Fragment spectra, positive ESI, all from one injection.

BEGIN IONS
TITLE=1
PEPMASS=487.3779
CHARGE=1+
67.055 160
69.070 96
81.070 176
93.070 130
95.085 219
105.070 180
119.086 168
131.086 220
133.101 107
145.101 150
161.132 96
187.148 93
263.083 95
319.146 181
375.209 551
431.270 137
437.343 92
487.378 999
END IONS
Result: Composition C31H51O4+; not identified further. Elutes at 558 s.
Fragment ions: 487.378 C31H51O4+ (precursor) | 187.148 C14H19+ | 161.132 C12H17+ | 145.101 C11H13+ | 133.101 C10H13+ | 131.086 C10H11+ | 119.086 C9H11+ | 105.070 C8H9+ | 95.085 C7H11+ | 93.070 C7H9+ | 81.070 C6H9+ | 69.070 C5H9+ | 67.055 C5H7+

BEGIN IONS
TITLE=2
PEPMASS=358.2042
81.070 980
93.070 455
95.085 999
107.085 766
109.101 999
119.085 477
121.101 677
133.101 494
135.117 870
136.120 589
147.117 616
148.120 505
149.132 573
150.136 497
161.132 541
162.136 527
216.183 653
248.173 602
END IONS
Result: Low-mass fragments fit 161.132 C12H17+, 149.132 C11H17+, 147.117 C11H15+, 135.117 C10H15+, 133.101 C10H13+, 119.085 C9H11+, 109.101 C8H13+, 107.085 C8H11+, 95.085 C7H11+, 93.070 C7H9+, 81.070 C6H9+. Ranked ion formulas (unconfirmed): C18H32NO4S+ (score 0.32, explains 63%); C21H29ClN3+ (score 0.18, explains 63%). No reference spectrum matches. Elutes at 345 s.

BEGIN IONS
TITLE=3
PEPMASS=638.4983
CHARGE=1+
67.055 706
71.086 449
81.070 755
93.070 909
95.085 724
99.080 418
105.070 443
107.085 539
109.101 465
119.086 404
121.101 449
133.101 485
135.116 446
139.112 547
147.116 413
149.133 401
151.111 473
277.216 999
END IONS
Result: Best ion formula, uncertain: C37H68NO7+. Elutes at 546 s.
Fragment ions: 277.216 C18H29O2+ | 151.111 C10H15O+ | 149.133 C11H17+ | 147.116 C11H15+ | 139.112 C9H15O+ | 135.116 C10H15+ | 133.101 C10H13+ | 119.086 C9H11+ | 109.101 C8H13+ | 107.085 C8H11+ | 105.070 C8H9+ | 99.080 C6H11O+ | 95.085 C7H11+ | 93.070 C7H9+ | 81.070 C6H9+ | 71.086 C5H11+ | 67.055 C5H7+

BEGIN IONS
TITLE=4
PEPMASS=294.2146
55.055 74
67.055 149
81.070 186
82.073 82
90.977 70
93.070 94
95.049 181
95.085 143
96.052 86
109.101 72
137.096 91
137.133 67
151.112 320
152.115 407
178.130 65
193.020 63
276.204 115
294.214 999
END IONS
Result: Composition C18H29O3+; not identified further. The selected precursor is its M+1 isotope peak. Elutes at 468 s.

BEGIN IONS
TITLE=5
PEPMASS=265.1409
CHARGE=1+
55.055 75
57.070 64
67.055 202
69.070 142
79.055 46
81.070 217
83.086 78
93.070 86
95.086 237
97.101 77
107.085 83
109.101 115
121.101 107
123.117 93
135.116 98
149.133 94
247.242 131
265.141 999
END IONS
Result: Best ion formula, uncertain: C13H22NaO4+. Elutes at 498 s.
Fragment ions: 265.141 C13H22NaO4+ (precursor) | 149.133 C11H17+ | 135.116 C10H15+ | 123.117 C9H15+ | 109.101 C8H13+ | 107.085 C8H11+ | 97.101 C7H13+ | 95.086 C7H11+ | 93.070 C7H9+ | 83.086 C6H11+ | 81.070 C6H9+ | 79.055 C6H7+ | 69.070 C5H9+ | 67.055 C5H7+ | 57.070 C4H9+ | 55.055 C4H7+

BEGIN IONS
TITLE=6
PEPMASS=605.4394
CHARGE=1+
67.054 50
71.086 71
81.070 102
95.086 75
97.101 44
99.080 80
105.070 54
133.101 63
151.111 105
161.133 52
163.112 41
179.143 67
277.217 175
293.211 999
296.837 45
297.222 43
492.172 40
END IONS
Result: Low-mass fragments fit 151.111 C10H15O+, 133.101 C10H13+, 105.070 C8H9+, 99.080 C6H11O+, 95.086 C7H11+, 81.070 C6H9+, 71.086 C5H11+, 67.054 C5H7+. Ranked ion formulas (unconfirmed): C36H61O7+ (score 0.22, explains 82%); C34H62NaO7+ (score 0.09, explains 82%). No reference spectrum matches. Elutes at 515 s.

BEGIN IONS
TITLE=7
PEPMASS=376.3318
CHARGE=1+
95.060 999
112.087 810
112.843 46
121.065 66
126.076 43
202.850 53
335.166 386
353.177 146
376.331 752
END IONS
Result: C23H42N3O+; most likely C23H41N3O as [M+H]+. No structure assigned. Elutes at 401 s.
Fragment ions: 376.331 C23H42N3O+ (precursor) | 121.065 C8H9O+ | 112.087 C5H10N3+ | 95.060 C5H7N2+

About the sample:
Source given for the study: environmental samples
Instrument: Q Exactive
Method: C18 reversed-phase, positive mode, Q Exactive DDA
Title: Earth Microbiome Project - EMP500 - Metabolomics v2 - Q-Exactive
